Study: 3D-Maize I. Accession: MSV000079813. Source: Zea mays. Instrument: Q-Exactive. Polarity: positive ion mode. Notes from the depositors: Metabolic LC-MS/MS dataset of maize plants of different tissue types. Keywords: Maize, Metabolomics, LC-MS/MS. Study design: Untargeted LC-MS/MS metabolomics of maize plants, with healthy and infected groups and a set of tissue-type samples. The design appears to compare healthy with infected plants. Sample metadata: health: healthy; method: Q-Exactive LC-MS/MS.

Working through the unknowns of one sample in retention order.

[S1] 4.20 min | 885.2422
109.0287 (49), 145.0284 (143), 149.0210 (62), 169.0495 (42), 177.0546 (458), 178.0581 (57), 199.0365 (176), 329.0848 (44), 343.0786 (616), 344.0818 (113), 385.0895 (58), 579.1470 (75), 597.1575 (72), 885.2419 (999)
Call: [M+Na]+ of C40H46O21; a weak lead is COc1cc(C=CC(=O)OCC2OC(COC(C)=O)(OC3OC(COC(C)=O)C(O)C(OC(C)=O)C3OC(C)=O)C(OC(=O)C=Cc3ccc(O)c(OC)c3)C2O)ccc1O or something close to it. (p = 0.53).
Candidates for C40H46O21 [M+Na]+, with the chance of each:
  COc1cc(C=CC(=O)OCC2OC(COC(C)=O)(OC3OC(COC(C)=O)C(OC(C)=O)C(O)C3OC(C)=O)C(OC(=O)C=Cc3ccc(O)c(OC)c3)C2O)ccc1O 0.30
  COc1cc(C=CC(=O)OCC2OC(COC(C)=O)(OC3OC(COC(C)=O)C(O)C(OC(C)=O)C3OC(C)=O)C(OC(=O)C=Cc3ccc(O)c(OC)c3)C2O)ccc1O 0.19
  COc1cc(C=CC(=O)OCC2OC(COC(C)=O)(OC3OC(COC(C)=O)C(OC(C)=O)C(OC(C)=O)C3O)C(OC(=O)C=Cc3ccc(O)c(OC)c3)C2O)ccc1O 0.12
  COc1cc(C=CC(=O)OCC2OC(CO)(OC3OC(COC(C)=O)C(OC(C)=O)C(OC(C)=O)C3OC(C)=O)C(OC(=O)C=Cc3ccc(O)c(OC)c3)C2O)ccc1O 0.06
  not listed 0.33
Peak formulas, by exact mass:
  885.2419 precursor
  597.1575 C28H30NaO13+
  579.1470 C28H28NaO12+
  385.0895 C18H18NaO8+
  343.0786 C16H16NaO7+
  329.0848 C12H18NaO9+
  199.0365 C10H8NaO3+
  177.0546 C10H9O3+
  169.0495 C8H9O4+
  149.0210 C6H6NaO3+
  145.0284 C9H5O2+
  109.0287 C6H5O2+

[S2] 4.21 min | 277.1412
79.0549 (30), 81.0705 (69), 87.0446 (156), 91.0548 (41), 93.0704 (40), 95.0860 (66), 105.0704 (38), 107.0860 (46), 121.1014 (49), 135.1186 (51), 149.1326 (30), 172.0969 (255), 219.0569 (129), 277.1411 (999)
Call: Best ion formula, uncertain: C14H22NaO4+. Another ion of the same compound would help confirm this. (p = 0.68).
Peak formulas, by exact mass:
  277.1411 precursor
  149.1326 C11H17+ loss of C3H5NaO4
  121.1014 C9H13+ loss of C5H9NaO4
  107.0860 C8H11+ loss of C6H11NaO4
  105.0704 C8H9+ loss of C6H13NaO4
  95.0860 C7H11+ loss of C7H11NaO4
  93.0704 C7H9+ loss of C7H13NaO4
  91.0548 C7H7+ loss of C7H15NaO4
  87.0446 C4H7O2+ loss of C10H15NaO2
  81.0705 C6H9+ loss of C8H13NaO4
  79.0549 C6H7+ loss of C8H15NaO4

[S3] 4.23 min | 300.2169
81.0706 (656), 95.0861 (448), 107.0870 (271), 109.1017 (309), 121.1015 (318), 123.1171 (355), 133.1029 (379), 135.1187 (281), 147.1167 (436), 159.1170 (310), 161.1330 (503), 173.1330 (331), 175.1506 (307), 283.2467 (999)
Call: Best ion formula, uncertain: C16H30NO4+.

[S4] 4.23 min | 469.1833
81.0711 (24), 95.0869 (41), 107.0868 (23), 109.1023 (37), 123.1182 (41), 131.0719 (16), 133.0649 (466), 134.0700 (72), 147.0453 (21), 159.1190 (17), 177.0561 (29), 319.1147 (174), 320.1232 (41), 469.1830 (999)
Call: Best ion formula, uncertain: C24H30NaO8+. This scan alone may not settle the call. (p = 0.76).
Peak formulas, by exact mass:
  469.1830 precursor
  319.1147 C15H20NaO6+ loss of C9H10O2
  147.0453 C9H7O2+
  133.0649 C9H9O+
  109.1023 C8H13+

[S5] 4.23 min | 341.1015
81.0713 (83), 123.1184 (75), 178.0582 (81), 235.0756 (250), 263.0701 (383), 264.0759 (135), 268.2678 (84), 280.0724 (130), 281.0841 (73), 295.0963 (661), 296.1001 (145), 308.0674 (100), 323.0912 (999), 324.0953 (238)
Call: Precursor loses H2O to 323.0912, CH2O2 to 295.0963. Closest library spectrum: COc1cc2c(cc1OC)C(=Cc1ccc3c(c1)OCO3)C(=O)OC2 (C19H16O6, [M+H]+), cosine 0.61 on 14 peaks; too weak to name it.

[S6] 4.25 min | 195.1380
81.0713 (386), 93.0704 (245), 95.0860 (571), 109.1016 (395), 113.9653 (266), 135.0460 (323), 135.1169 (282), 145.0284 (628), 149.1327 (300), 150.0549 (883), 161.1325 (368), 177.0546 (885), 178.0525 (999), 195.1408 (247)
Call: Ion C12H19O2+, likely [M+H]+ of C12H18O2; structure open.

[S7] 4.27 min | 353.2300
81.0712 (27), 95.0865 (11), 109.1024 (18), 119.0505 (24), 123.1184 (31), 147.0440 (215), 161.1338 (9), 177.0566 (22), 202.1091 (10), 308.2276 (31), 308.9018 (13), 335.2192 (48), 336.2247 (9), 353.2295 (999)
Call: Best ion formula, uncertain: C18H34NaO5+. Another ion of the same compound would help confirm this.

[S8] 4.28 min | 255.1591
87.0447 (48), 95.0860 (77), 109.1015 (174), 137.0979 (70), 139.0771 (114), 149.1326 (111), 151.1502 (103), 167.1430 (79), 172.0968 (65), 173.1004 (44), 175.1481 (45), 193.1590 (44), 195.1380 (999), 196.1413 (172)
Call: Ion C14H23O4+, likely [M+H]+ of C14H22O4; structure open. (p = 0.89).
Peak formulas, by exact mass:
  195.1380 C12H19O2+ loss of C2H4O2
  193.1590 C13H21O+ loss of CH2O3
  175.1481 C13H19+ loss of CH4O4
  167.1430 C11H19O+ loss of C3H4O3
  149.1326 C11H17+ loss of C3H6O4
  109.1015 C8H13+ loss of C6H10O4
  95.0860 C7H11+ loss of C7H12O4
  87.0447 C4H7O2+ loss of C10H16O2

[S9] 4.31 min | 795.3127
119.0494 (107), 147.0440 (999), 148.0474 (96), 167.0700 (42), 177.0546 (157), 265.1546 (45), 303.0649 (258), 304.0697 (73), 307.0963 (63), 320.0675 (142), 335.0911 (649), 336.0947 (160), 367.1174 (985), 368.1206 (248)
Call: Best ion formula, uncertain: C44H47N2O12+. (p = 0.61).
Peak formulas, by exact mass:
  367.1174 C21H19O6+
  335.0911 C20H15O5+
  320.0675 C19H12O5+•
  307.0963 C19H15O4+
  303.0649 C19H11O4+
  265.1546 C14H21N2O3+
  177.0546 C10H9O3+
  167.0700 C9H11O3+
  147.0440 C9H7O2+
  119.0494 C8H7O+

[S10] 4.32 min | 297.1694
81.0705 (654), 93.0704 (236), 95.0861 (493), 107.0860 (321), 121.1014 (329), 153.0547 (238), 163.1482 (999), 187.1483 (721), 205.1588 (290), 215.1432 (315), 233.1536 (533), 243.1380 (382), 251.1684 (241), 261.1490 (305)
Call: Ion C16H25O5+, likely [M+H]+ of C16H24O5; structure open. (p = 0.82).
Peak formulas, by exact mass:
  261.1490 C16H21O3+ loss of 2 H2O
  243.1380 C16H19O2+ loss of 3 H2O
  233.1536 C15H21O2+ loss of CH2O2 + H2O
  215.1432 C15H19O+ loss of CH6O4
  205.1588 C14H21O+ loss of C2H4O4
  187.1483 C14H19+ loss of C2H6O5
  163.1482 C12H19+ loss of C4H6O5
  153.0547 C8H9O3+ loss of C8H16O2
  121.1014 C9H13+ loss of C7H12O5
  107.0860 C8H11+ loss of C8H14O5
  95.0861 C7H11+
  93.0704 C7H9+
  81.0705 C6H9+

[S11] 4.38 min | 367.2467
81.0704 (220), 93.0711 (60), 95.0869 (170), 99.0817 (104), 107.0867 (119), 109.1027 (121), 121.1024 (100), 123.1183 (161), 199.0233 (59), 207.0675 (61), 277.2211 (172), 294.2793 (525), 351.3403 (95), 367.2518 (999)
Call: Small ions: 81.0704 C6H9+.

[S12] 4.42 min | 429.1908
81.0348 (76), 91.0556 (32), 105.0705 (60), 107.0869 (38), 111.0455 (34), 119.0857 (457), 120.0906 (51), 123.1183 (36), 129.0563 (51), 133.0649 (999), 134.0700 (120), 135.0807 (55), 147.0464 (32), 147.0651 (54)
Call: Best ion formula, uncertain: C24H29O7+. This scan alone may not settle the call. (p = 0.73).
Peak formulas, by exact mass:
  147.0651 C6H11O4+
  135.0807 C9H11O+
  133.0649 C9H9O+
  119.0857 C9H11+
  105.0705 C8H9+

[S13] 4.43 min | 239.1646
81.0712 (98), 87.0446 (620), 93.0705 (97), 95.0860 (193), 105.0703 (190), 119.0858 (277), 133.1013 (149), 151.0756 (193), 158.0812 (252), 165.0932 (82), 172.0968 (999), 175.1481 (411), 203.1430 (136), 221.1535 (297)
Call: Best ion formula, uncertain: C14H23O3+. (p = 0.70).
Peak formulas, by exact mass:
  221.1535 C14H21O2+ loss of H2O
  203.1430 C14H19O+ loss of 2 H2O
  175.1481 C13H19+ loss of CH2O2 + H2O
  151.0756 C9H11O2+ loss of C5H12O
  133.1013 C10H13+ loss of C4H10O3
  119.0858 C9H11+ loss of C5H12O3
  105.0703 C8H9+ loss of C6H14O3
  95.0860 C7H11+ loss of C7H12O3
  93.0705 C7H9+ loss of C7H14O3
  87.0446 C4H7O2+ loss of C10H16O

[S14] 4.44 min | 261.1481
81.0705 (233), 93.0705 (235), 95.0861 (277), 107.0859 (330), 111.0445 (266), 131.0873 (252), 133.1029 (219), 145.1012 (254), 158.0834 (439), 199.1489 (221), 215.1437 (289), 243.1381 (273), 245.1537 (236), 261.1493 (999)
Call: The ion is C16H21O3+.

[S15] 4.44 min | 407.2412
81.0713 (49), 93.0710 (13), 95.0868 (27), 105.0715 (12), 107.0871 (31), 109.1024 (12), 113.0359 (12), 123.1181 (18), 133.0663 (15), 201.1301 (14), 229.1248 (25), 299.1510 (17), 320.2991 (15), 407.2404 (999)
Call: Unassigned.

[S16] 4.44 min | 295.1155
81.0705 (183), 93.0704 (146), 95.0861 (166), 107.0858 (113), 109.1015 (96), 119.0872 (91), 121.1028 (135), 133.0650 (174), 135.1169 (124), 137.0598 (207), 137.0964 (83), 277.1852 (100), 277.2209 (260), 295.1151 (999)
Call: Small ions: 137.0964 C9H13O+, 135.1169 C10H15+, 109.1015 C8H13+, 107.0858 C8H11+, 95.0861 C7H11+, 93.0704 C7H9+, 81.0705 C6H9+.

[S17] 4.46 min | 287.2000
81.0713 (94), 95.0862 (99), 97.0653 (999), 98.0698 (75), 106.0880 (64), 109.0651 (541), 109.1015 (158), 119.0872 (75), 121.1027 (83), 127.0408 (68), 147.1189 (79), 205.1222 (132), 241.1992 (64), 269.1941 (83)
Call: Candidate ion formulas, none certain: C19H27O2+ (42% of fragment height). The first would be C19H26O2 as [M+H]+. If C19H27O2+: peaks explained: 205.1222 C13H17O2+, 109.1015 C8H13+, 109.0651 C7H9O+, 97.0653 C6H9O+, 95.0862 C7H11+.

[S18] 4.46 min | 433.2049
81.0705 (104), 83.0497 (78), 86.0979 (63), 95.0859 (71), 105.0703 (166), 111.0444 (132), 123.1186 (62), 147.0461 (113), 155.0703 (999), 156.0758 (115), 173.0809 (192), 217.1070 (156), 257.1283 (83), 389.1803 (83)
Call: Tentatively 1,4,7,14,17,20-hexaoxacyclohexacosane-8,13,21,26-tetrone, O=C1CCCCC(=O)OCCOCCOC(=O)CCCCC(=O)OCCOCCO1 (C20H32O10, [M+H]+). Likely class: Carboxylic acids and derivatives. (p = 0.62).
Candidates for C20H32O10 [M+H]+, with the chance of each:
  1,4,7,14,17,20-hexaoxacyclohexacosane-8,13,21,26-tetrone, O=C1CCCCC(=O)OCCOCCOC(=O)CCCCC(=O)OCCOCCO1 0.62
  not listed 0.38
Peak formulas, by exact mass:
  389.1803 C18H29O9+ loss of C2H4O
  217.1070 C10H17O5+
  173.0809 C8H13O4+
  155.0703 C8H11O3+
  111.0444 C6H7O2+
  105.0703 C8H9+
  95.0859 C7H11+
  83.0497 C5H7O+
  81.0705 C6H9+

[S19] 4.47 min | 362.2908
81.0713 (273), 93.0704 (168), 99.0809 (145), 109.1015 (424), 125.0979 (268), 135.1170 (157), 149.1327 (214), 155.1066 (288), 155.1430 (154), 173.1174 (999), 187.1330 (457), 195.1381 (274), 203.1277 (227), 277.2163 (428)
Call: Ion C19H40NO5+, likely [M+NH4]+ of C19H36O5; structure open. (p = 0.95).
Peak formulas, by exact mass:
  277.2163 C18H29O2+ loss of CH11NO3
  203.1277 C10H19O4+ loss of C9H21NO
  195.1381 C12H19O2+ loss of C7H21NO3
  187.1330 C10H19O3+ loss of C9H21NO2
  173.1174 C9H17O3+ loss of C10H23NO2
  155.1430 C10H19O+
  155.1066 C9H15O2+
  149.1327 C11H17+
  135.1170 C10H15+
  109.1015 C8H13+
  99.0809 C6H11O+
  93.0704 C7H9+

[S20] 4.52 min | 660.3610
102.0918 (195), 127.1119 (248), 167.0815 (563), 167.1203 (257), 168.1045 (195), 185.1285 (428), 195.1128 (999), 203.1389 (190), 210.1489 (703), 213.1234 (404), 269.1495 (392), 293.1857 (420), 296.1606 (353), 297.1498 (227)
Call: Small ions: 102.0918 C5H12NO+.

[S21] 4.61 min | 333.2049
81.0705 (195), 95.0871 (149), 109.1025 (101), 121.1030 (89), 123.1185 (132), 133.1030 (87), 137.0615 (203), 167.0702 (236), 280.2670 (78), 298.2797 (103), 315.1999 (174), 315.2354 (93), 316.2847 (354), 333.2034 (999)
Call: The ion is C18H30NaO4+. Another ion of the same compound would help confirm this.

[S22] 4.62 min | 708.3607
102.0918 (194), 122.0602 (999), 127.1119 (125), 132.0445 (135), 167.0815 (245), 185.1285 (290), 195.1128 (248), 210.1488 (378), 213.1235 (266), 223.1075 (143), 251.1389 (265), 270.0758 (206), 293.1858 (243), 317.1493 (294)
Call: Best ion formula, uncertain: C37H50N5O9+. (p = 0.52).
Peak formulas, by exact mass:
  317.1493 C17H21N2O4+
  293.1858 C16H25N2O3+
  270.0758 C15H12NO4+
  251.1389 C13H19N2O3+
  223.1075 C11H15N2O3+
  213.1235 C10H17N2O3+
  210.1488 C12H20NO2+
  195.1128 C10H15N2O2+
  185.1285 C9H17N2O2+
  167.0815 C8H11N2O2+
  132.0445 C8H6NO+
  127.1119 C8H15O+
  122.0602 C7H8NO+
  102.0918 C5H12NO+

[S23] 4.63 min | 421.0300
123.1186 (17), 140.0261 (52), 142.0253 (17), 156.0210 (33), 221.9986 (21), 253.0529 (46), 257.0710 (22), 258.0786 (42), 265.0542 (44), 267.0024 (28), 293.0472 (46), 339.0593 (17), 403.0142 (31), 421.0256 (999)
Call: Candidate ion formulas, none certain: C18H14FN2O5S2+ (83% of fragment height). The first would be C18H13FN2O5S2 as [M+H]+. If C18H14FN2O5S2+: fragment formulas: 339.0593 C18H12FN2O2S+, 257.0710 C17H9N2O+.

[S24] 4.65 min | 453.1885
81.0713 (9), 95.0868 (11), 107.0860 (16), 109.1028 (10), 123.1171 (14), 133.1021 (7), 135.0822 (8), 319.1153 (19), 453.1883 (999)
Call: Ion C24H30NaO7+, likely [M+Na]+ of C24H30O7; structure open. (p = 0.86).
Peak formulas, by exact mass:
  453.1883 precursor
  319.1153 C15H20NaO6+ loss of C9H10O
  133.1021 C10H13+
  123.1171 C9H15+
  107.0860 C8H11+

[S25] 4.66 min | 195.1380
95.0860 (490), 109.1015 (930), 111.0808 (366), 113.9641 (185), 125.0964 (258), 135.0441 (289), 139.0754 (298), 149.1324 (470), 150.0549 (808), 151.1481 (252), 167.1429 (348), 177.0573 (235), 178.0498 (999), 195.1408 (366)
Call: Ion C12H19O2+, likely [M+H]+ of C12H18O2; structure open. (p = 0.80).
Candidates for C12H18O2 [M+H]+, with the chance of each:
  C=C(C)C1CC=C(C)C(OC(C)=O)C1 0.08
  5,9-dimethyldeca-2,4,8-trienoic acid, CC(C)=CCCC(C)=CC=CC(=O)O 0.04
  not listed 0.88
Peak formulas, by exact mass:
  167.1429 C11H19O+ loss of CO
  151.1481 C11H19+ loss of CO2
  149.1324 C11H17+ loss of CH2O2
  139.0754 C8H11O2+ loss of C4H8
  125.0964 C8H13O+ loss of C4H6O
  111.0808 C7H11O+ loss of C5H8O
  109.1015 C8H13+ loss of C4H6O2
  95.0860 C7H11+ loss of C5H8O2

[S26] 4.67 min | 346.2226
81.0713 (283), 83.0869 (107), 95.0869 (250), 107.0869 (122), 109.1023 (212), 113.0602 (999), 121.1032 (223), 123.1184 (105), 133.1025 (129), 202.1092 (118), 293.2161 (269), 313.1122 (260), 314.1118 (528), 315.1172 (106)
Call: Best ion formula, uncertain: C17H32NO6+. This scan alone may not settle the call.

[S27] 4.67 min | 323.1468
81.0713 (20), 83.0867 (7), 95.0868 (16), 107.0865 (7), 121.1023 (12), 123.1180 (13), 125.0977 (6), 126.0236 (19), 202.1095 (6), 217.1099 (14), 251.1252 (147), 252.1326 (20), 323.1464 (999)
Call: Best ion formula, uncertain: C15H24NaO6+. This scan alone may not settle the call. (p = 0.87).
Peak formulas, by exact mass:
  323.1464 precursor
  251.1252 C12H20NaO4+ loss of C3H4O2
  123.1180 C9H15+
  121.1023 C9H13+
  107.0865 C8H11+
  83.0867 C6H11+

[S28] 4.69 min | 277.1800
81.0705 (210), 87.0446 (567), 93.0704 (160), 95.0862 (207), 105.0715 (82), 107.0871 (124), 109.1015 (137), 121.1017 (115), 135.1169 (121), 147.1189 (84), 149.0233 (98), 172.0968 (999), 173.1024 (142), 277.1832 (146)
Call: Small ions: 135.1169 C10H15+, 121.1017 C9H13+, 109.1015 C8H13+, 95.0862 C7H11+, 93.0704 C7H9+, 87.0446 C4H7O2+, 81.0705 C6H9+.

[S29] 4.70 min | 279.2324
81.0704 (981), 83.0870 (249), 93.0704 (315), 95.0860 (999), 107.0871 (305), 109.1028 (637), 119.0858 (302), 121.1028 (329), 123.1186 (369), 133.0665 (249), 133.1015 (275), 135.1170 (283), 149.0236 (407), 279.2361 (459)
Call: The ion is C18H31O2+. This scan alone may not settle the call.
